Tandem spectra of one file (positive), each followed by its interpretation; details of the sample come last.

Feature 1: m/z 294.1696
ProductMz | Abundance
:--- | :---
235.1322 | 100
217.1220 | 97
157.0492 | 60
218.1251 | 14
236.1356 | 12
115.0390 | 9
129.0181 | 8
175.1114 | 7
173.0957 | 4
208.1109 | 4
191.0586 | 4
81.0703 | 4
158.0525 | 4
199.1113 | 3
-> Low-mass fragments fit 157.0492 C7H9O4+, 129.0181 C5H5O4+, 115.0390 C5H7O3+. Retention 40.5 min.

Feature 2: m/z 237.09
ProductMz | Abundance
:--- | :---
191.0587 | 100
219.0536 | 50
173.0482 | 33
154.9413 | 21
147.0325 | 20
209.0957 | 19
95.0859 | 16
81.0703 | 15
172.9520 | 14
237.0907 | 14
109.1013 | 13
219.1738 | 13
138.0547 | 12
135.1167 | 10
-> Low-mass fragments fit 109.1013 C8H13+, 95.0859 C7H11+. Retention 40.4 min.

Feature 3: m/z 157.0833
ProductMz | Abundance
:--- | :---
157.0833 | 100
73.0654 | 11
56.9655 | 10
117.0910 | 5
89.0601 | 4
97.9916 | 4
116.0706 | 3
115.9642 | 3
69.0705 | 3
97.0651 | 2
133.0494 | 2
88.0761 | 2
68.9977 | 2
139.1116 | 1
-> Low-mass fragments fit 117.0910 C6H13O2+, 116.0706 C5H10NO2+. Retention 40.4 min.

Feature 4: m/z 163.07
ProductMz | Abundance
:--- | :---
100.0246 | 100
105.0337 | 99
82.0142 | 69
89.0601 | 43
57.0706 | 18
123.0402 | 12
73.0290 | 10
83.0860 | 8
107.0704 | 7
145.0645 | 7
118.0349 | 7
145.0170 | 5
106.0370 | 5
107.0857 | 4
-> Low-mass fragments fit 107.0704 C4H11O3+, 89.0601 C4H9O2+. Possible markers: 89.0601 (polyethylene glycol unit). Retention 40.6 min.

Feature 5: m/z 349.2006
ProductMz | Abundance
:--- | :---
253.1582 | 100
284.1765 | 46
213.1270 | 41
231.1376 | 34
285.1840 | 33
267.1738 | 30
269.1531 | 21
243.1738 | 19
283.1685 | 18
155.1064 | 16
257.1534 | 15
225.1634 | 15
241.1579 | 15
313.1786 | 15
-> Low-mass fragments fit 155.1064 C9H15O2+. Retention 40.4 min.

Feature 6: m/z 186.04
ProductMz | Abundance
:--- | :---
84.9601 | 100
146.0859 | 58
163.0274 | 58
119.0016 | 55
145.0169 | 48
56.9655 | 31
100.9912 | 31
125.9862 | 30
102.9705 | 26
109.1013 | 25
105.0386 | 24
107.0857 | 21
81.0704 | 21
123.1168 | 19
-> Unassigned. Retention 40.5 min.

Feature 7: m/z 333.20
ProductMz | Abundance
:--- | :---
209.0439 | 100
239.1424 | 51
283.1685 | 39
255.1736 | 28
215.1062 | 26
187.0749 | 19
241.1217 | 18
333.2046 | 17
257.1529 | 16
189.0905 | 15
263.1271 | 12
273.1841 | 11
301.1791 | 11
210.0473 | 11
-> Unknown. Retention 40.3 min.

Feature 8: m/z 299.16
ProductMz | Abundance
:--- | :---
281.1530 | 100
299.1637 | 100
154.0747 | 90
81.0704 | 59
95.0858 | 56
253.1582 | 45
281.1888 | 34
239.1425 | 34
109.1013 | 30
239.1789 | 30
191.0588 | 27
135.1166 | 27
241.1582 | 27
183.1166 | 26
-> Low-mass fragments fit 135.1166 C10H15+, 109.1013 C8H13+, 95.0858 C7H11+. Retention 40.3 min.

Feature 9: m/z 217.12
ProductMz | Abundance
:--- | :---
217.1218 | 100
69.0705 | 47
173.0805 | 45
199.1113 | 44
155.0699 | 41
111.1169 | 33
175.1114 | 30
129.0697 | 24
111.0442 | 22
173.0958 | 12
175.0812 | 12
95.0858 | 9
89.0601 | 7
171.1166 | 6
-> Low-mass fragments fit 111.1169 C8H15+, 111.0442 C6H7O2+, 95.0858 C7H11+. Retention 40.4 min.

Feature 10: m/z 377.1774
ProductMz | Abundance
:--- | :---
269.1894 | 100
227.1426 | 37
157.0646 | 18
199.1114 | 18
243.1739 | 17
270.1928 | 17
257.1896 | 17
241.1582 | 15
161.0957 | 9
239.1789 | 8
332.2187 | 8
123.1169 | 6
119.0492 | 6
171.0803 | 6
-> Low-mass fragments fit 161.0957 C11H13O+, 123.1169 C9H15+. Retention 40.4 min.

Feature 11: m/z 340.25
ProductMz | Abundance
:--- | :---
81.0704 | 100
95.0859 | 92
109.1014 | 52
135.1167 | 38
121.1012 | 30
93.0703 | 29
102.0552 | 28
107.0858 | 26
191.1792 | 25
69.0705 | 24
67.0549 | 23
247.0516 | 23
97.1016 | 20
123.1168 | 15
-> Low-mass fragments fit 135.1167 C10H15+, 123.1168 C9H15+, 121.1012 C9H13+, 109.1014 C8H13+, 107.0858 C8H11+, 102.0552 C4H8NO2+, 95.0859 C7H11+. Retention 40.5 min.

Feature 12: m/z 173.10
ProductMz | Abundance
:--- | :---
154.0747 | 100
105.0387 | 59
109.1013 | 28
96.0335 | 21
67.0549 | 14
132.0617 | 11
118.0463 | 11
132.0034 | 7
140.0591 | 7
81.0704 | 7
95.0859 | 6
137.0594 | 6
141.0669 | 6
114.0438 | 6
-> Low-mass fragments fit 109.1013 C8H13+, 95.0859 C7H11+. Retention 40.5 min.

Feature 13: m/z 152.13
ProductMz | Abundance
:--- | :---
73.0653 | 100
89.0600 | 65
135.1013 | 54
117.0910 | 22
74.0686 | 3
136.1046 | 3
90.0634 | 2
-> Unknown. Retention 40.6 min.

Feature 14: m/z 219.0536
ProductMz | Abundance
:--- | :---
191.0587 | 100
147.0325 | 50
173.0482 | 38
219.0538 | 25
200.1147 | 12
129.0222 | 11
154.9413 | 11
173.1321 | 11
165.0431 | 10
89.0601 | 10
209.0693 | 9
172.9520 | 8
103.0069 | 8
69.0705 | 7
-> No annotation. Retention 40.5 min.

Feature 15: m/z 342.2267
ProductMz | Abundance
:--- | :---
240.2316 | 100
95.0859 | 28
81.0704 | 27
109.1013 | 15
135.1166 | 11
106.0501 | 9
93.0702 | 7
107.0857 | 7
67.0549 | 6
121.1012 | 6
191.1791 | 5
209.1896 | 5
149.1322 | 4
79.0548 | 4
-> Low-mass fragments fit 135.1166 C10H15+, 121.1012 C9H13+, 109.1013 C8H13+, 107.0857 C8H11+, 106.0501 C3H8NO3+, 95.0859 C7H11+, 93.0702 C7H9+. Retention 40.4 min.

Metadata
Species: Aspergillus wentii
Acquired on: Q Exactive
Title: FAC-MS A terreus
Repository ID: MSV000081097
